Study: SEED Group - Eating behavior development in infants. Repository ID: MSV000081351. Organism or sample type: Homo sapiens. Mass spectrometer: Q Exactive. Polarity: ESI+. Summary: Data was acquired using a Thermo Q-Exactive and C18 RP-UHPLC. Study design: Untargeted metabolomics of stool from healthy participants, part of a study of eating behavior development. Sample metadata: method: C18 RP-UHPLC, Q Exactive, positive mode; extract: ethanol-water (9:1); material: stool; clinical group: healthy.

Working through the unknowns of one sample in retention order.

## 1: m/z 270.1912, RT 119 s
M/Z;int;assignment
56.9653;8;
59.0496;83;C3H7O+
70.0654;7;
84.0809;8;
84.9598;15;
89.0598;76;C4H9O2+
103.0754;100;C5H11O2+ (piece *CCOCCOC)
133.0860;45;
147.1017;28;C7H15O3+ (piece *CCOCCOCCOC)
177.1118;9;C8H17O4+ (C3H11NO2 lost)
201.0070;9;
219.0174;14;
248.0801;9;
253.1646;61;C11H25O6+ (NH3 lost)
Assignment: [M+NH4]+ of C11H24O6, probably 2,5,8,11,14-Pentaoxahexadecan-16-ol, COCCOCCOCCOCCOCCO.
Ranked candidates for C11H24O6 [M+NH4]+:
0.89 2,5,8,11,14-Pentaoxahexadecan-16-ol, COCCOCCOCCOCCOCCO
0.11 something else

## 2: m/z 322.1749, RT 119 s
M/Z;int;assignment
70.0654;6;C4H8N+
84.0809;7;C5H10N+
87.0441;5;C4H7O2+
103.0390;6;C4H7O3+
130.0864;7;C6H12NO2+
160.0997;11;C10H12N2+•
161.1075;30;C10H13N2+
179.1182;12;C10H15N2O+
277.0951;9;
299.0925;5;
303.1398;5;
304.1654;100;C16H22N3O3+ (H2O lost)
305.1703;6;
322.1752;42;C16H24N3O4+ (precursor)
Assignment: Tentative composition C16H24N3O4+. This spectrum alone may not be enough to confirm it.

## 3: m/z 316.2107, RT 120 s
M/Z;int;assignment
62.0605;6;C2H8NO+
72.0810;7;C4H10N+
81.0701;6;C6H9+
84.0810;5;C5H10N+
86.0966;6;C5H12N+
102.0914;100;C5H12NO+
115.0389;4;C5H7O3+
116.0706;6;C5H10NO2+
123.1168;21;C9H15+
128.1070;4;C7H14NO+
171.1492;4;
173.1285;3;
299.1039;3;
316.2118;38;C16H30NO5+ (precursor)
Assignment: Likely formula C16H29NO5 ([M+H]+, ion C16H30NO5+).
Ranked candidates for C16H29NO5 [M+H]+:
0.11 COC(=O)CCC(=O)OCCN1C(C)(C)CC(O)CC1(C)C
0.03 CC1(C)CC(OC(=O)CCCC(=O)O)CC(C)(C)N1CCO (in silico)
0.03 COC(=O)CCC(=O)OC1CC(C)(C)N(CCO)C(C)(C)C1 (in silico)
0.83 something else

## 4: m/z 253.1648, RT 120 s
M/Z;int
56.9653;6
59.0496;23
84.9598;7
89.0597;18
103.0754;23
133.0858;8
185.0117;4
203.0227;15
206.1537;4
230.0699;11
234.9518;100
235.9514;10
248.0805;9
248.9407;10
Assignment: The ion is C11H25O6+. Much of the strong signal is not assigned to this ion.

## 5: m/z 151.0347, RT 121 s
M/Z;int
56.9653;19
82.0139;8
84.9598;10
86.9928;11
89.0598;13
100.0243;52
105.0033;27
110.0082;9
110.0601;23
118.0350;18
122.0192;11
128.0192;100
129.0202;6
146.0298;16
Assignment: Reads as magnesium adduct ion (MgC5H7N2O2+). A better scan would help confirm this.

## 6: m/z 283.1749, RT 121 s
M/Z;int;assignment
57.0704;7;C4H9+
59.0496;9;C3H7O+
69.0703;7;C5H9+
71.0858;7;C5H11+
83.0856;6;C6H11+
89.0598;100;C4H9O2+
95.0856;5;C7H11+
97.1013;5;C7H13+
117.0546;43;C5H9O3+
133.0860;47;
135.1169;5;C10H15+
177.1125;7;C8H17O4+
239.1488;8;C10H23O6+ (C2H4O lost)
267.1437;7;C11H23O7+ (CH4 lost)
Assignment: Likely Hexaethylene glycol, OCCOCCOCCOCCOCCOCCO or a close isomer (C12H26O7, [M+H]+).
Ranked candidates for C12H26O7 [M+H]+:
0.49 Hexaethylene glycol, OCCOCCOCCOCCOCCOCCO
0.51 something else

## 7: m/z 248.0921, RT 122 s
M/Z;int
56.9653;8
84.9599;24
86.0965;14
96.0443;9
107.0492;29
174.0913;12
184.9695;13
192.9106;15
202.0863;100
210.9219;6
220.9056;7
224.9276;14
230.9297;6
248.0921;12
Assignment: Candidate ion formulas, none certain: C13H14NO4+ 0.86. If right, neutral C13H13NO4, [M+H]+. Assuming C13H14NO4+: peaks explained: 202.0863 C12H12NO2+, 174.0913 C11H12NO+, 107.0492 C7H7O+, 96.0443 C5H6NO+. Precursor loses CH2O2 to 202.0863, C2H2O3 to 174.0913.

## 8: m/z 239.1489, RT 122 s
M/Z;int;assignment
56.9653;4;
84.9598;11;
89.0598;100;C4H9O2+ (piece *CCOCCO)
133.0860;36;
139.0866;5;
151.0969;3;
177.1131;3;
188.0229;3;
210.0363;6;
216.9509;6;
217.0419;3;
234.9620;7;
235.0489;6;
239.1451;5;
Assignment: [M+H]+ of C10H22O6, probably pentaethylene glycol, OCCOCCOCCOCCOCCO. Likely class: Organooxygen compounds.
Ranked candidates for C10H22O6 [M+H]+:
0.85 pentaethylene glycol, OCCOCCOCCOCCOCCO
0.15 something else

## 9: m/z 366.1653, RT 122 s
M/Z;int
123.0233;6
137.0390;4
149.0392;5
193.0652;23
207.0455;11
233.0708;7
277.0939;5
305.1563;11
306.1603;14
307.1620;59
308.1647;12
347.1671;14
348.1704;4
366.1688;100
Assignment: Unassigned.

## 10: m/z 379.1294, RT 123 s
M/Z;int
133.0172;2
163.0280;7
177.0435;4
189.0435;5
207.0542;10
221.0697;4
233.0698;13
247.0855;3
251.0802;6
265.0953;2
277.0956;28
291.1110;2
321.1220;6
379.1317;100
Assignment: Reads as metal adduct ion.

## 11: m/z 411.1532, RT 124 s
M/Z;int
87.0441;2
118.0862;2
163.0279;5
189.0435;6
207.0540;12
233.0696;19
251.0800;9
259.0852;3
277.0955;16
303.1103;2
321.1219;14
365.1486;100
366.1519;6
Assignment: Candidate ion formulas, none certain: C14H27N4O8S+ 0.09. Precursor loses CH2O2 to 365.1486.

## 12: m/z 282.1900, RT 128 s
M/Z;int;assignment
87.0442;3;
89.0597;100;C4H9O2+
133.0859;37;
146.0601;6;
177.1122;21;C8H17O4+
188.0707;9;
235.9505;3;
258.9680;2;
265.1654;2;
282.1910;24;C12H28NO6+ (precursor)
Assignment: [M+NH4]+ of C12H24O6, probably 18-Crown-6, C1COCCOCCOCCOCCOCCO1.
Ranked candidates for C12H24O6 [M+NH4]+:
0.79 18-Crown-6, C1COCCOCCOCCOCCOCCO1
0.21 something else

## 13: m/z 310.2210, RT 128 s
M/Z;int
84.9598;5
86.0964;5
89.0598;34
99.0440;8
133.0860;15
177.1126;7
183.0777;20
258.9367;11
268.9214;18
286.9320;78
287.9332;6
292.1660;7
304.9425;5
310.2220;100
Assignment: Tentative composition C14H32NO6+. A better scan would help confirm this.

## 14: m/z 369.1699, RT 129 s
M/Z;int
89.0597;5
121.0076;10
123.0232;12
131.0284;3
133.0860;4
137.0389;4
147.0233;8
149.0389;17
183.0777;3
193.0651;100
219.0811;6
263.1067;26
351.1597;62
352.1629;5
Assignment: Precursor loses H2O to 351.1597. Fragments with one fitting formula: 89.0597 C4H9O2+.

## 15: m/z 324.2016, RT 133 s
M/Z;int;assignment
70.0655;13;C4H8N+
87.0442;26;C4H7O2+
89.0598;36;C4H9O2+
103.0390;73;C4H7O3+
133.0862;15;
136.0758;13;C8H10NO+
154.0865;12;C8H12NO2+
164.0709;17;C9H10NO2+
181.0973;18;
182.1013;12;C6H16NO5+
221.1285;12;
301.0538;26;
319.0641;16;
324.2017;100;C14H30NO7+ (precursor)
Assignment: Tentative composition C14H30NO7+. Another ion of the same compound would help confirm this.

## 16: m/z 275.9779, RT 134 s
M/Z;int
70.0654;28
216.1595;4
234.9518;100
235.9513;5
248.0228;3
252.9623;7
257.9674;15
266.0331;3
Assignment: Reads as inorganic or metal-containing ion.

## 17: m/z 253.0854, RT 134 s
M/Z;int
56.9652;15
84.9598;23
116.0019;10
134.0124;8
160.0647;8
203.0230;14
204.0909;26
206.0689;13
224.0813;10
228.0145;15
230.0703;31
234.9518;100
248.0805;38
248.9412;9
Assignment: Reads as calcium adduct ion (CaC10H17N2O3+).

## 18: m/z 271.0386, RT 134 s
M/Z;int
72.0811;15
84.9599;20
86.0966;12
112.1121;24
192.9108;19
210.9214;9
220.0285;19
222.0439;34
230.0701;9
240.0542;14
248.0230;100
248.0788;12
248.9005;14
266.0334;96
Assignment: Reads as metal adduct ion.

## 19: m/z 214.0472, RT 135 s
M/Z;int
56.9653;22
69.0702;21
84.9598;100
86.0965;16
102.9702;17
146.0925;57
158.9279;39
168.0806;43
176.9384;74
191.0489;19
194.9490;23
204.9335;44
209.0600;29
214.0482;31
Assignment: Tentative composition C10H9NNaO3+. Another ion of the same compound would help confirm this. Much of the strong signal is not assigned to this ion.

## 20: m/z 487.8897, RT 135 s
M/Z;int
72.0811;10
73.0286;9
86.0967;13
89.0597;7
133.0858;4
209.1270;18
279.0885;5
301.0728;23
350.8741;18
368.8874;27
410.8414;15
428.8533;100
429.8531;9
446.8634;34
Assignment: Reads as inorganic or metal-containing ion.

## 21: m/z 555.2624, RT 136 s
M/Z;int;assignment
70.0655;1;
87.0441;1;
89.0596;1;
133.0855;1;
213.1233;1;
279.0898;1;
301.0727;1;
393.2098;46;C16H34NaO9+
394.2125;5;
555.2629;100;C22H44NaO14+ (precursor)
Assignment: Likely formula C22H44O14 ([M+Na]+, ion C22H44NaO14+).
Ranked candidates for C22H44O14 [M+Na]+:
0.18 OCCOCCOCCOCCOCCOCCOCCOCCOC1OC(CO)C(O)C(O)C1O (in silico)
0.82 something else

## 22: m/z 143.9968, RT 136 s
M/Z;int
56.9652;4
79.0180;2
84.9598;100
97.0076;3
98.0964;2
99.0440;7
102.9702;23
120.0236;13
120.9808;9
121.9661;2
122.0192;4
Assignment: Reads as inorganic or metal-containing ion.

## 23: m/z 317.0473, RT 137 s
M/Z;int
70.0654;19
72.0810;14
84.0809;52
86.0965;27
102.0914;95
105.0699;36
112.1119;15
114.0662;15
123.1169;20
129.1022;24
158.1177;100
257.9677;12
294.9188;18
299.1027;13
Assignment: Fragments with one fitting formula: 112.1119 C7H14N+, 105.0699 C8H9+, 86.0965 C5H12N+, 84.0809 C5H10N+, 72.0810 C4H10N+, 70.0654 C4H8N+.

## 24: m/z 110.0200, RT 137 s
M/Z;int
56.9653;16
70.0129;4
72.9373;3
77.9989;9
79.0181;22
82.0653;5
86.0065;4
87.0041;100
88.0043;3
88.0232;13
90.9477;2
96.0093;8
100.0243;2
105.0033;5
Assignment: Reads as magnesium adduct ion (MgC2H4N3O+). A better scan would help confirm this.

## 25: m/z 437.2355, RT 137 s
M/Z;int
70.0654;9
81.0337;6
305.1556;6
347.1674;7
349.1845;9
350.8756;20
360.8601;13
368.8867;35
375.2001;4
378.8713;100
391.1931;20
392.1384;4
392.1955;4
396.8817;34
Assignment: Precursor loses C2H6O to 391.1931. Fragments with one fitting formula: 81.0337 C5H5O+, 70.0654 C4H8N+.

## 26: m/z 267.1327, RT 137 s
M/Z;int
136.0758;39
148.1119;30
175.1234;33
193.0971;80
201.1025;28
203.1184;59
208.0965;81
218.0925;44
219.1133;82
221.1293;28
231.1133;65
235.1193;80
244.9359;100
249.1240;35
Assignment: Fragments with one fitting formula: 148.1119 C10H14N+.

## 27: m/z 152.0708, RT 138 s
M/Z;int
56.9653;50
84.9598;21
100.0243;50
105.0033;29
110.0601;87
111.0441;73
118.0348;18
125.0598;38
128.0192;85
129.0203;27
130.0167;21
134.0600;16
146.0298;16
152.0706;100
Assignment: The ion is C8H10NO2+.

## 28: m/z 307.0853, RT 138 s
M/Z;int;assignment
70.0654;8;C4H8N+
96.0445;7;C5H6NO+
116.0706;10;C5H10NO2+
120.0444;9;C7H6NO+ (piece *c1ccc(NC=O)cc1)
123.0791;11;C6H9N3+•
124.0870;36;C6H10N3+ (piece *Nc1nc(C)cc(C)n1)
136.0393;11;C7H6NO2+
148.0506;10;C7H6N3O+
161.1075;5;C10H13N2+
163.1232;6;C10H15N2+
184.0064;25;C7H6NO3S+ (piece *S(=O)(=O)c1ccc(NC=O)cc1)
204.0439;41;C6H10N3O3S+
241.1084;15;C13H13N4O+ (H2O2S lost)
307.0854;100;C13H15N4O3S+ (precursor)
Assignment: [M+H]+ of C13H14N4O3S, probably Cc1cc(C)nc(NS(=O)(=O)c2ccc(NC=O)cc2)n1. Likely class: Benzene and substituted derivatives.
Ranked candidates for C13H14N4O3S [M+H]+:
0.72 Cc1cc(C)nc(NS(=O)(=O)c2ccc(NC=O)cc2)n1
0.28 something else

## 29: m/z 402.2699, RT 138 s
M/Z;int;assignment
72.0811;10;
85.0285;8;C4H5O2+
86.0965;8;
87.0442;43;C4H7O2+
89.0598;100;C4H9O2+
103.0390;22;C4H7O3+
129.0546;34;C6H9O3+
131.0704;22;C6H11O3+
133.0860;62;
175.0965;13;C8H15O4+
177.1124;19;C8H17O4+
207.1237;12;C9H19O5+
239.1492;17;C10H23O6+
283.1747;13;C12H27O7+
Assignment: Likely formula C17H36O9 ([M+NH4]+, ion C17H40NO9+).
Ranked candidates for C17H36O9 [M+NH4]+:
0.28 COCCOCCOCCOCCOCCOCCOCCOCCO
0.72 something else
